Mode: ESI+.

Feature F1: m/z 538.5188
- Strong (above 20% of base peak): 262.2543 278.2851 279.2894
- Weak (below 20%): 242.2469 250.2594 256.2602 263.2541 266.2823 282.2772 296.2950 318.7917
Peaks explained: 296.2950 C19H38NO+, 278.2851 C19H36N+, 266.2823 C18H36N+, 262.2543 C18H32N+. C34H68NO3+; most likely C34H67NO3 as [M+H]+. No structure assigned. It comes off at 9.8 min.

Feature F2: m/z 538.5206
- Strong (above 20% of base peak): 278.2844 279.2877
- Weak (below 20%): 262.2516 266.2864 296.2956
Main product ions: 296.2956 C19H38NO+, 278.2844 C19H36N+, 266.2864 C18H36N+, 262.2516 C18H32N+. A weak lead: Cer 34:1;O2, C34H67NO3, [M+H]+. It comes off at 9.8 min.

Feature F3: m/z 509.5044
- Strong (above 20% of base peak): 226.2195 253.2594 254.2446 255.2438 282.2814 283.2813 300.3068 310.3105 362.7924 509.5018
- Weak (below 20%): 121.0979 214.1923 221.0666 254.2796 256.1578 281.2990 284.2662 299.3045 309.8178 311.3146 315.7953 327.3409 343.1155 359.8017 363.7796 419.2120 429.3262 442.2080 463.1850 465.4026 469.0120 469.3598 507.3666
The ion is C32H65N2O2+. A better scan would help confirm this. Some main peaks are unassigned, so the spectrum may be mixed. It comes off at 9.7 min.

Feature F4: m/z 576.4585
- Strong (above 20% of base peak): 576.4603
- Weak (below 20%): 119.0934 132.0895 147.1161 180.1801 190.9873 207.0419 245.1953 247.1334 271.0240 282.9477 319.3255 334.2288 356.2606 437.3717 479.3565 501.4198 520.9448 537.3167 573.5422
Ion formula probably C33H63NNaO5+. Another ion of the same compound would help confirm this. It comes off at 9.6 min.

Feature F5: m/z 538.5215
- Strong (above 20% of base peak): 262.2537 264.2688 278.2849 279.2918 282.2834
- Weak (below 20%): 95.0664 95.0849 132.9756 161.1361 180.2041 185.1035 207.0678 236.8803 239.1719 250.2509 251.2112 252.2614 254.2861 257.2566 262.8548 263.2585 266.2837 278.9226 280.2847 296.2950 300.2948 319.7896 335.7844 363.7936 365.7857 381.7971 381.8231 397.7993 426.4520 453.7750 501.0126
Likely the lipid Cer 34:1;O2 (C34H67NO3, [M+H]+). A better scan would help confirm this. It comes off at 9.8 min.

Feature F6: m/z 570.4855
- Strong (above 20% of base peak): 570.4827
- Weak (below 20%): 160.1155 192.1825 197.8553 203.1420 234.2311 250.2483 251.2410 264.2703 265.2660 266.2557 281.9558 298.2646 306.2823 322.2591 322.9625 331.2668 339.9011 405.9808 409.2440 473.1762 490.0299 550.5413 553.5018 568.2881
The ion is C35H65NNaO3+. Another ion of the same compound would help confirm this. It comes off at 9.5 min.

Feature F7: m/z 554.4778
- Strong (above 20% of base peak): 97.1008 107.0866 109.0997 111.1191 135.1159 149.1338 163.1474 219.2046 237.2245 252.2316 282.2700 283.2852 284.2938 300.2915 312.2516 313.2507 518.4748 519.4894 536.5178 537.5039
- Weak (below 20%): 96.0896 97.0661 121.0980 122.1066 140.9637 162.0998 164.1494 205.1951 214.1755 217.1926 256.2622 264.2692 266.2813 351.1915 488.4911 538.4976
Fragment formulas: 312.2516 C18H34NO3+, 284.2938 C18H38NO+. Ion formula probably C33H64NO5+. Some main peaks are unassigned, so the spectrum may be mixed. It comes off at 9.6 min.

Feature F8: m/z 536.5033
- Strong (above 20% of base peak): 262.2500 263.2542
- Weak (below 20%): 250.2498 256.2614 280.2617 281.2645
The ion is C34H66NO3+. A better scan would help confirm this. Some main peaks are unassigned, so the spectrum may be mixed. It comes off at 9.5 min.

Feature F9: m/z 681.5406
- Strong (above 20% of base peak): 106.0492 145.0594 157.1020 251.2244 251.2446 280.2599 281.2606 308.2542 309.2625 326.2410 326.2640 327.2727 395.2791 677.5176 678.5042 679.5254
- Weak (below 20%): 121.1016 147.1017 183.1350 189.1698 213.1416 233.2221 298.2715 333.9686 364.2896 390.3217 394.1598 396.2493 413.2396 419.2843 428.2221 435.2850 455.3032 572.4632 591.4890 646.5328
Ion formula probably C39H73N2O7+. A better scan would help confirm this. It comes off at 9.5 min.

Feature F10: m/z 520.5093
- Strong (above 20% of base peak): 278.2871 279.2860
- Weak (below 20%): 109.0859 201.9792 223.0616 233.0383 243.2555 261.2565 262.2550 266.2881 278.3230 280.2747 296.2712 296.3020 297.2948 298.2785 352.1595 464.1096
Peaks explained: 262.2550 C18H32N+, 261.2565 C19H33+. Ion formula probably C34H66NO2+. Some main peaks are unassigned, so the spectrum may be mixed. It comes off at 9.8 min.

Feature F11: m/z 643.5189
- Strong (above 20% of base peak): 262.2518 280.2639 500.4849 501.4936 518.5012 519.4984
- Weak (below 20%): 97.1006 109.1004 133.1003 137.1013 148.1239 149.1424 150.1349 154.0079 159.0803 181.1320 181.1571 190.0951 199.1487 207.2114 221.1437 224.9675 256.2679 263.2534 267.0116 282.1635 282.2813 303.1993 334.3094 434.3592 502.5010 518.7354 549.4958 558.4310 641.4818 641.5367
C36H72N2O5P+; most likely C36H71N2O5P as [M+H]+. No structure assigned. A better scan would help confirm this. It comes off at 9.3 min.
Structure candidates for C36H71N2O5P [M+H]+, most likely first: CCCCCCCCCC=CCCC=CC(O)C(COP(=O)(O)CCN)NC(=O)CCCCCCCCCCCCCCC: 35%; none of these: 65%

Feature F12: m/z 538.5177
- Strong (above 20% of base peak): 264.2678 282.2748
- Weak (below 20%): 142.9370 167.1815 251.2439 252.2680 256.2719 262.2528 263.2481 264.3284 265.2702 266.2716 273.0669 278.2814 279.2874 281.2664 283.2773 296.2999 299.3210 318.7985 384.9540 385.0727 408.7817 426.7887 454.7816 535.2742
Fragment formulas: 264.2678 C18H34N+, 262.2528 C18H32N+. Likely the lipid Cer 34:1;O2 (C34H67NO3, [M+H]+). It comes off at 9.8 min.

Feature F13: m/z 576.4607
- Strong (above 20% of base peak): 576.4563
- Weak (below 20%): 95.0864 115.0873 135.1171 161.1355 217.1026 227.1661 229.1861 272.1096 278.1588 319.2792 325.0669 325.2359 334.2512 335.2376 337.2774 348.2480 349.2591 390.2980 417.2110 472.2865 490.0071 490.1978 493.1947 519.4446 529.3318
Ion formula probably C33H63NNaO5+. Another ion of the same compound would help confirm this. It comes off at 9.5 min.

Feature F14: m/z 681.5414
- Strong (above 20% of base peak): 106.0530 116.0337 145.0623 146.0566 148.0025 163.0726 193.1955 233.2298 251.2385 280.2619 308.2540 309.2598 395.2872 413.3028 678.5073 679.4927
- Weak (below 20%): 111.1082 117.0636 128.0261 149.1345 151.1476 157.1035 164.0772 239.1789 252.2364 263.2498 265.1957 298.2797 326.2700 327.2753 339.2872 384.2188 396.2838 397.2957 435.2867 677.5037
Fragments: 280.2619 C18H34NO+, 145.0623 C5H9N2O3+. C39H73N2O7+; most likely C39H72N2O7 as [M+H]+. No structure assigned. It comes off at 9.5 min.
Structure candidates for C39H72N2O7 [M+H]+, most likely first: CCCCCCCC=CCCCCCCCC(=O)OC(CCCCCCCC)CCCCCCCC(=O)NCC(=O)NC(CO)C(=O)O: 36%; CCCCCCCCCCC=CCCCCCCCCCCCC(=O)OC(CCC)CCCCCC(=O)NCC(=O)NC(CO)C(=O)O: 6%; CCCCCCCCCC=CCCCCCCCC(=O)OC(CCCCCCC)CCCCCCC(=O)NCC(=O)NC(CO)C(=O)O: 5%; CCCCCCCCC=CCCCC(CCCCCCCC(=O)NCC(=O)NC(CO)C(=O)O)OC(=O)CCCCCCCCCCC: 4%; CCCCC=CCCCCCCCC(=O)OC(CCCCCCCCCCC)CCCCCCCC(=O)NCC(=O)NC(CO)C(=O)O: 3%; none of these: 46%

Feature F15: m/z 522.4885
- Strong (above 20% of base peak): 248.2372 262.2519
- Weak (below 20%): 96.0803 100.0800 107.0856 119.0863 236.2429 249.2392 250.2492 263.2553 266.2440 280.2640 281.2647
Fragments: 262.2519 C18H32N+, 248.2372 C17H30N+. Ion formula probably C33H64NO3+. It comes off at 9.3 min.

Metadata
Species: Oculina patagonica
MS platform: maXis
Treatment: infected with both Vibrio species
Setting: 20 °C
Material: coral tissue
Method: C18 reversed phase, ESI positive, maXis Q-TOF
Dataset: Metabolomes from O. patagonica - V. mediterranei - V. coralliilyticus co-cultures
Keywords: Coral, vibrio, Coral bleaching
Accession: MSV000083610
